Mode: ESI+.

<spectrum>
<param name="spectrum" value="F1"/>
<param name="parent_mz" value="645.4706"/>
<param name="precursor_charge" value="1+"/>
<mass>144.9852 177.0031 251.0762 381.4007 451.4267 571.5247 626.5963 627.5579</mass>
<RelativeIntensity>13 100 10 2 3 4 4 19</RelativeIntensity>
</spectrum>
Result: Tentative composition C39H65O7+. A better scan would help confirm this. RT 890 s.
Fragment ions: m/z 177.0031 C5H5O7+
Ranked candidates: COc1cc(C=CC(=O)OCCCCCCCCCCCCCCCCCCCCCCCCCC(=O)OCC(O)CO)ccc1O as [M+H-H2O]+, p=22%; COc1cc(C=CC(=O)OCC2COC(=O)CCCCCCCCCCCCCCCCCCCCCCCCCO2)ccc1O as [M+H]+ (in silico), p=9%; not listed, p=69%

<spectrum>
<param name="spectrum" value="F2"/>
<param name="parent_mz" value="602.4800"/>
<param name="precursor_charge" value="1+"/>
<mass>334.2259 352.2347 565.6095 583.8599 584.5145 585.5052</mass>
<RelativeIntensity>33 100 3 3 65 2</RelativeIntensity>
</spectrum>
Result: Tentative composition C34H68NO5S+. A better scan would help confirm this. Much of the strong signal is not assigned to this ion. RT 884 s.

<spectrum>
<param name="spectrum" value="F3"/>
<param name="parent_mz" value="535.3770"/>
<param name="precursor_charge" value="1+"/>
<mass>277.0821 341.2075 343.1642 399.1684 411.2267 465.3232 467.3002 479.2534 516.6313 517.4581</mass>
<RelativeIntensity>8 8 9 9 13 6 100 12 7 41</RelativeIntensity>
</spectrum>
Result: Tentative composition C35H51O4+. A better scan would help confirm this. Much of the strong signal is not assigned to this ion. RT 934 s.

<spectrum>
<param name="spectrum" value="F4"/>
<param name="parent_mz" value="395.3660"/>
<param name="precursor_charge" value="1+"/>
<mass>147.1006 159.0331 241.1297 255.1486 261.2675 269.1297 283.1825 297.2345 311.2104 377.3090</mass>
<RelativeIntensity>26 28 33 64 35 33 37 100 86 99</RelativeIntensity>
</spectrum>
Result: Tentative composition C29H47+. A better scan would help confirm this. Much of the strong signal is not assigned to this ion. RT 912 s.

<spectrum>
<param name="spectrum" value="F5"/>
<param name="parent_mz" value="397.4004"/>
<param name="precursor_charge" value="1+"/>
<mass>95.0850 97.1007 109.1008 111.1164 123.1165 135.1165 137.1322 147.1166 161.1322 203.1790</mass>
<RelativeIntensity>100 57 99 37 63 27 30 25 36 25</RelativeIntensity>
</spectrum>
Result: Ion C26H53O2+, likely [M+H]+ of C26H52O2; structure open. Class: Fatty Acyls. RT 938 s.
Fragment ions: m/z 95.0850 C7H11+; m/z 97.1007 C7H13+; m/z 109.1008 C8H13+; m/z 111.1164 C8H15+; m/z 123.1165 C9H15+; m/z 135.1165 C10H15+; m/z 137.1322 C10H17+

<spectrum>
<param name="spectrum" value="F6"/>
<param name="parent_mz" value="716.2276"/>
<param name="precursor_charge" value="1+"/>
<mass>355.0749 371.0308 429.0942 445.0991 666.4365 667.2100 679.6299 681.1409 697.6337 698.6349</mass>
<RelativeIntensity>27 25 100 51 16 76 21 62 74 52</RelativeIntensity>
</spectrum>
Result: Reads as siloxane background ion. A better scan would help confirm this. RT 939 s.

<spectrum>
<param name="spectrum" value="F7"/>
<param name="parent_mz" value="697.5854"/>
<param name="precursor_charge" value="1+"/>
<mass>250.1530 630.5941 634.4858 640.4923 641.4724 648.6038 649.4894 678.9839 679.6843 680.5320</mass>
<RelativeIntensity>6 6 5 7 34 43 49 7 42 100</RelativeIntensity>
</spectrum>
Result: Reads as inorganic or metal-containing ion. A better scan would help confirm this. RT 968 s.

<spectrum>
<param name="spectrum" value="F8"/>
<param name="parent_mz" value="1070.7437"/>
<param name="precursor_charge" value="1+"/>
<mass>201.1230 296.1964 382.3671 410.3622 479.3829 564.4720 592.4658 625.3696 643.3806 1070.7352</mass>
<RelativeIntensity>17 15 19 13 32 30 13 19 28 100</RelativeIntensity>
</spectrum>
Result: Unassigned. RT 881 s.

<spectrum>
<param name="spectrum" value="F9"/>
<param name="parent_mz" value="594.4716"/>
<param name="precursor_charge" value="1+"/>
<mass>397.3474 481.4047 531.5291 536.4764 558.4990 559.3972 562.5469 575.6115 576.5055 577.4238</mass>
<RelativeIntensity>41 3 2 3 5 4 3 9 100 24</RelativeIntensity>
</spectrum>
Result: Tentative composition C35H64NO6+. Much of the strong signal is not assigned to this ion. RT 944 s.

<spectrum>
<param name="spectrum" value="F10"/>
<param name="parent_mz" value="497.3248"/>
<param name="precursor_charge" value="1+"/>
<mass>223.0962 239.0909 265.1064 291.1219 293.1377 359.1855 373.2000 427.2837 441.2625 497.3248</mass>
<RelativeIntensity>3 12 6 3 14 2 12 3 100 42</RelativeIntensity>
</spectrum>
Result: Mass differences fit C4H8 to 441.2625. Ranked ion formulas (unconfirmed): C31H45O5+ (score 0.83, explains 100%). If C31H45O5+: fragment formulas: 441.2625 C27H37O5+, 373.2000 C22H29O5+, 293.1377 C16H21O5+, 265.1064 C14H17O5+, 239.0909 C12H15O5+. RT 872 s.

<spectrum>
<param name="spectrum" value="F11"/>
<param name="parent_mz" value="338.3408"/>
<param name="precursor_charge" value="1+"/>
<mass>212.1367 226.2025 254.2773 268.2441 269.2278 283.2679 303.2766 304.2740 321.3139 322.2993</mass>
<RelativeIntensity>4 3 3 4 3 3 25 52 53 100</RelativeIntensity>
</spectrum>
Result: Tentative composition C22H44NO+. Much of the strong signal is not assigned to this ion. RT 859 s.

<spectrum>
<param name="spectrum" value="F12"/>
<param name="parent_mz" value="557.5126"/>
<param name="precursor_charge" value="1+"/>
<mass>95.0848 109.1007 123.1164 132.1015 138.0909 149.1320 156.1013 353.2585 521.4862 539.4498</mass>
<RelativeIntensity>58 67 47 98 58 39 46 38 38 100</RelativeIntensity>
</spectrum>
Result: Tentative composition C34H69O5+. RT 918 s.

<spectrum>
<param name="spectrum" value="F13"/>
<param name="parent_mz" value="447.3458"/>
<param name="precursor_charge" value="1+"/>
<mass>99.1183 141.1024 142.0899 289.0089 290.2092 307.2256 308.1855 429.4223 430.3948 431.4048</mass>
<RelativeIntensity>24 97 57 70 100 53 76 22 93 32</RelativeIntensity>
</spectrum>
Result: The ion is C28H47O4+. A better scan would help confirm this. Much of the strong signal is not assigned to this ion. RT 942 s.

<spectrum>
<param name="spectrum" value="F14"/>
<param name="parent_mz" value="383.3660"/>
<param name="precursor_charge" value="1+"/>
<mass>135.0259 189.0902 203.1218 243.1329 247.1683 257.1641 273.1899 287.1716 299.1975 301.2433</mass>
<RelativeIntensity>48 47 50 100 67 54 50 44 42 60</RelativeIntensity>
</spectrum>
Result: The ion is C28H47+. A better scan would help confirm this. Much of the strong signal is not assigned to this ion. RT 896 s.

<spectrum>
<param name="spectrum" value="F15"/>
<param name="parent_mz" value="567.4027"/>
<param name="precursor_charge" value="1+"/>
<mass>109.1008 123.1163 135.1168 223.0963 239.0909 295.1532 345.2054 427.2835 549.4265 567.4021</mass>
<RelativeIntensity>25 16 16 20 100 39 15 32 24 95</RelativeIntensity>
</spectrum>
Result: [M+H]+ of C36H54O5; a weak lead is Furoadhyperforin B, CCC(C)C(=O)C12C(=O)C3=C(OC(C(C)(C)O)C3)C(CC=C(C)C)(CC(CC=C(C)C)C1(C)CCC=C(C)C)C2=O or something close to it. RT 936 s.
Fragment ions: m/z 109.1008 C8H13+; m/z 123.1163 C9H15+; m/z 135.1168 C10H15+; m/z 223.0963 C12H15O4+; m/z 239.0909 C12H15O5+; m/z 295.1532 C16H23O5+; m/z 345.2054 C21H29O4+; m/z 427.2835 C27H39O4+; m/z 567.4021 precursor

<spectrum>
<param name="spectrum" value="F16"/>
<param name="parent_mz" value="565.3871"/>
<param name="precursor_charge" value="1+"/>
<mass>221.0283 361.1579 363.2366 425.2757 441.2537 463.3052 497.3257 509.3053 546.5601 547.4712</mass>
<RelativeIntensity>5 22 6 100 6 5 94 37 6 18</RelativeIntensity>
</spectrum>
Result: Tentative composition C36H53O5+. A better scan would help confirm this. Much of the strong signal is not assigned to this ion. RT 904 s.

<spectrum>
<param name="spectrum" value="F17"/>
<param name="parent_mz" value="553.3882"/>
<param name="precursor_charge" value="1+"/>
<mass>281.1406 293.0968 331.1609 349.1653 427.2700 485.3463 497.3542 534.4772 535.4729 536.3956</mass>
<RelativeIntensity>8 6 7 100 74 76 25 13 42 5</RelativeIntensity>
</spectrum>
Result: Tentative composition C35H53O5+. A better scan would help confirm this. Much of the strong signal is not assigned to this ion. RT 962 s.

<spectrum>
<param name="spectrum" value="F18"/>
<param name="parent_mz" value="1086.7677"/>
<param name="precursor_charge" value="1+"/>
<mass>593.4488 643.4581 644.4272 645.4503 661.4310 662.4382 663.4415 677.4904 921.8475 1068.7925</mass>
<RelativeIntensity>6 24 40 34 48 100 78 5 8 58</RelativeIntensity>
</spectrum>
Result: Tentative composition C70H104NO8+. This ion alone may not settle the call. RT 928 s.
Fragment ions: m/z 644.4272 C41H58NO5+; m/z 645.4503 C42H61O5+; m/z 661.4310 C41H59NO6+•; m/z 662.4382 C41H60NO6+; m/z 677.4904 C47H65O3+

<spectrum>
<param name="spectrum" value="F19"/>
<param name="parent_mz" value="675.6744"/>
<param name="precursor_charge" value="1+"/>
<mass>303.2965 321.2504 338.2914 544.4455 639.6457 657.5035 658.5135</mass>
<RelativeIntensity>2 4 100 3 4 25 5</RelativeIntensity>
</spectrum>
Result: Probably FA 22:1 amide, C22H43NO, as [2M+H]+. This ion alone may not settle the call. RT 863 s.

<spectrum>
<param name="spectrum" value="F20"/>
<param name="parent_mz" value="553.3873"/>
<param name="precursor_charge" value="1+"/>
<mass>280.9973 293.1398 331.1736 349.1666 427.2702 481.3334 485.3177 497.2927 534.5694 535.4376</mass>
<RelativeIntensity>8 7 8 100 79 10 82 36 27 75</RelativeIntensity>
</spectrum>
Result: Tentative composition C35H53O5+. A better scan would help confirm this. Much of the strong signal is not assigned to this ion. RT 914 s.

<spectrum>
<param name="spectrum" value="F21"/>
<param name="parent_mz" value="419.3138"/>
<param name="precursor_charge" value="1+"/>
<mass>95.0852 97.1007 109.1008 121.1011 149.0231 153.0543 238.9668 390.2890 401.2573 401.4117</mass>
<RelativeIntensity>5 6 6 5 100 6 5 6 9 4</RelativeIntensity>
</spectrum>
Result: [M+H]+ of C26H42O4; a weak lead is Diisononyl phthalate, CC(C)CCCCCCOC(=O)c1ccccc1C(=O)OCCCCCCC(C)C or something close to it. Class: Benzene and substituted derivatives. RT 916 s.
Fragment ions: m/z 95.0852 C7H11+; m/z 97.1007 C7H13+; m/z 109.1008 C8H13+; m/z 121.1011 C9H13+; m/z 149.0231 C8H5O3+; m/z 153.0543 C8H9O3+
Ranked candidates for C26H42O4 [M+H]+: Diisononyl phthalate, CC(C)CCCCCCOC(=O)c1ccccc1C(=O)OCCCCCCC(C)C, p=57%; Octyl decyl phthalate, CCCCCCCCCCOC(=O)c1ccccc1C(=O)OCCCCCCCC, p=3%; Dinonyl phthalate, CCCCCCCCCOC(=O)c1ccccc1C(=O)OCCCCCCCCC, p=3%; not listed, p=37%

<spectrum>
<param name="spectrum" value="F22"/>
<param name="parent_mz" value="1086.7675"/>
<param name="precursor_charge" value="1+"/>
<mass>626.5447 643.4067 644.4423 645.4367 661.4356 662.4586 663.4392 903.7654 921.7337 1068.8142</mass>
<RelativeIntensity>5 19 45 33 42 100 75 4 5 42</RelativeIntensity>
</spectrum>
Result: Tentative composition C70H104NO8+. This ion alone may not settle the call. RT 954 s.
Fragment ions: m/z 643.4067 C37H57NO8+•; m/z 662.4586 C38H64NO8+; m/z 663.4392 C45H59O4+

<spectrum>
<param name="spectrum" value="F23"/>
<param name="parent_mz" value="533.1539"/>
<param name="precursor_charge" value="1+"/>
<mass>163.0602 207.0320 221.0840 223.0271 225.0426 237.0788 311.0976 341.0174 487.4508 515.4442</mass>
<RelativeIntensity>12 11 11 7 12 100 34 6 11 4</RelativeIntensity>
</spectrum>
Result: Ranked ion formulas (unconfirmed): C20H29N4O11S+ (score 0.10, explains 88%). RT 892 s.

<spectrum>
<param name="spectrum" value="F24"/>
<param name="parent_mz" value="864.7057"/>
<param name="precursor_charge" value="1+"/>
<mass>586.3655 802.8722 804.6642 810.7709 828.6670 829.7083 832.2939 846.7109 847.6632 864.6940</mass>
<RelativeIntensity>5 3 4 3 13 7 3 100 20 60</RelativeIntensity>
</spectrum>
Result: Tentative composition C55H94NO6+. A better scan would help confirm this. RT 898 s.

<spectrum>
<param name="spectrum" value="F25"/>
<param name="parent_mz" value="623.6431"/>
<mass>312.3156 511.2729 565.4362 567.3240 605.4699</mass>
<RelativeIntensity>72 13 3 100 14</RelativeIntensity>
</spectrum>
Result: Tentative composition C40H83N2O2+. A better scan would help confirm this. Much of the strong signal is not assigned to this ion. RT 880 s.

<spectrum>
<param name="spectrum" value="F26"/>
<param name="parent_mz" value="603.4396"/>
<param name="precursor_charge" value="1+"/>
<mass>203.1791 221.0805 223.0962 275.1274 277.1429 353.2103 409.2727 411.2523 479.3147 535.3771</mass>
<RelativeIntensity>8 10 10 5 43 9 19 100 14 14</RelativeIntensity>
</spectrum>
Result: Tentative composition C40H59O4+. RT 922 s.
Fragment ions: m/z 203.1791 C15H23+; m/z 221.0805 C12H13O4+; m/z 223.0962 C12H15O4+; m/z 275.1274 C16H19O4+; m/z 277.1429 C16H21O4+; m/z 353.2103 C23H29O3+; m/z 409.2727 C27H37O3+; m/z 411.2523 C26H35O4+; m/z 479.3147 C31H43O4+; m/z 535.3771 C35H51O4+ loss of C5H8

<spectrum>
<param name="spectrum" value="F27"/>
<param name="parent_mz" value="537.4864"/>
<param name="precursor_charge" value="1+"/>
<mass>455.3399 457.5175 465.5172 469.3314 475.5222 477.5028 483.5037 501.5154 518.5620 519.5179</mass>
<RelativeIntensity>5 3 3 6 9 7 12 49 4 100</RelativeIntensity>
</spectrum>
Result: The ion is C34H65O4+. A better scan would help confirm this. Much of the strong signal is not assigned to this ion. RT 879 s.

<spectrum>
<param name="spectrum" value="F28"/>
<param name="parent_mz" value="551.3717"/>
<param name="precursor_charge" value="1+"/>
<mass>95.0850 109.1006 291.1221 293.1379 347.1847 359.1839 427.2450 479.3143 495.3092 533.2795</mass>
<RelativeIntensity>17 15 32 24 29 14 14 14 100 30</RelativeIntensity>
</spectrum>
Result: Mass differences fit C4H8 to 495.3092. Fragments with one fitting formula: 109.1006 C8H13+, 95.0850 C7H11+. RT 884 s.

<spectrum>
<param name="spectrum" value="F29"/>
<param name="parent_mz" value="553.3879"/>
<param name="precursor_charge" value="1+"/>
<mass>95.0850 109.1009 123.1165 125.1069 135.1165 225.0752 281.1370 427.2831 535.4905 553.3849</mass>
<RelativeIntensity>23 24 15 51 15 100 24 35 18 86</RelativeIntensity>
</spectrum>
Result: Ion C35H53O5+, likely [M+H]+ of C35H52O5; structure open. RT 869 s.
Fragment ions: m/z 95.0850 C7H11+; m/z 109.1009 C8H13+; m/z 123.1165 C9H15+; m/z 135.1165 C10H15+; m/z 225.0752 C11H13O5+; m/z 281.1370 C15H21O5+; m/z 427.2831 C27H39O4+; m/z 553.3849 precursor

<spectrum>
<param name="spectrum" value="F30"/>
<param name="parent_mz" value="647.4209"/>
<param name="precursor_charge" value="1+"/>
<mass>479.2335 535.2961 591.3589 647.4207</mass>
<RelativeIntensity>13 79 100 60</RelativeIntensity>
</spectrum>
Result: Mass differences fit C4H8 to 591.3589. Ranked ion formulas (unconfirmed): C30H63O14+ (score 0.50, explains 96%). If right, neutral C30H62O14, [M+H]+. If C30H63O14+: peaks explained: 591.3589 C26H55O14+, 535.2961 C22H47O14+, 479.2335 C18H39O14+. RT 908 s.

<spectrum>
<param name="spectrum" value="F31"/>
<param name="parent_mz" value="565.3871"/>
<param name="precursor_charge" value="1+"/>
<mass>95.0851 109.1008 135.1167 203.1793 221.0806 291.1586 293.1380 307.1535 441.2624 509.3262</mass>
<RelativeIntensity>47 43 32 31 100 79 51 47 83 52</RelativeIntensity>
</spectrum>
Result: Ion C36H53O5+, likely [M+H]+ of C36H52O5; structure open. RT 956 s.
Fragment ions: m/z 95.0851 C7H11+; m/z 109.1008 C8H13+; m/z 135.1167 C10H15+; m/z 203.1793 C15H23+; m/z 221.0806 C12H13O4+; m/z 291.1586 C17H23O4+; m/z 293.1380 C16H21O5+; m/z 307.1535 C17H23O5+; m/z 441.2624 C27H37O5+; m/z 509.3262 C32H45O5+ loss of C4H8
Ranked candidates for C36H52O5 [M+H]+: CCC(C)C(=O)C12C(=O)C3=C(OC(C)(C)C4OC34)C(CC=C(C)C)(CC(CC=C(C)C)C1(C)CCC=C(C)C)C2=O (in silico), p=11%; C=C(C)C=CCC1(C)C(CC=C(C)C)CC2(CC=C(C)C)C(=O)C3=C(OC(C(C)(C)O)C3)C1(C(=O)C(C)CC)C2=O (in silico), p=3%; not listed, p=86%

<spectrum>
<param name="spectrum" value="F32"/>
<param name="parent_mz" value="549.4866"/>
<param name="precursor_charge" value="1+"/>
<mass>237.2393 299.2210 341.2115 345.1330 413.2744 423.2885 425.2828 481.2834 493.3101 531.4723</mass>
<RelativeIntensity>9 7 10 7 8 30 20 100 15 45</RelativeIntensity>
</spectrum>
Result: Tentative composition C35H65O4+. A better scan would help confirm this. Much of the strong signal is not assigned to this ion. RT 944 s.

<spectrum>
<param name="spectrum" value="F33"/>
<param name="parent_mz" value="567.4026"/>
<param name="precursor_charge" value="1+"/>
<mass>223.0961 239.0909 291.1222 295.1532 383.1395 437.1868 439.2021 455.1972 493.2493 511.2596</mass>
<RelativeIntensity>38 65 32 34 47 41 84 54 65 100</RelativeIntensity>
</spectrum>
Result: Ion C36H55O5+, likely [M+H]+ of C36H54O5; structure open. Much of the strong signal is not assigned to this ion. RT 968 s.

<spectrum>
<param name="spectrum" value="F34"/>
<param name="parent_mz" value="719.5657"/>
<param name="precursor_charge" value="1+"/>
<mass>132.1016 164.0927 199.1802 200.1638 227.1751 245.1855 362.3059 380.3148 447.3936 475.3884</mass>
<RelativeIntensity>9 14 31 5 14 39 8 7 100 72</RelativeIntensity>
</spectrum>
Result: Fragments with one fitting formula: 164.0927 C7H10N5+, 132.1016 C6H14NO2+. Ranked ion formulas (unconfirmed): C39H80N2O7P+ (score 0.19, explains 92%); C41H75N4O6+ (score 0.14, explains 92%). RT 872 s.

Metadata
Source given for the study: soil microbial community
Acquired on: LTQ Orbitrap Velos Pro
Preparation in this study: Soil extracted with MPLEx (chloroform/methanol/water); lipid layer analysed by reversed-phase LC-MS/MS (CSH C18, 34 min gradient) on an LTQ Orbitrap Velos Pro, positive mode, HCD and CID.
Time: 10 min after wet-up
Method: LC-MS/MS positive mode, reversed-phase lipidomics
Material: arid grassland soil
Treatment: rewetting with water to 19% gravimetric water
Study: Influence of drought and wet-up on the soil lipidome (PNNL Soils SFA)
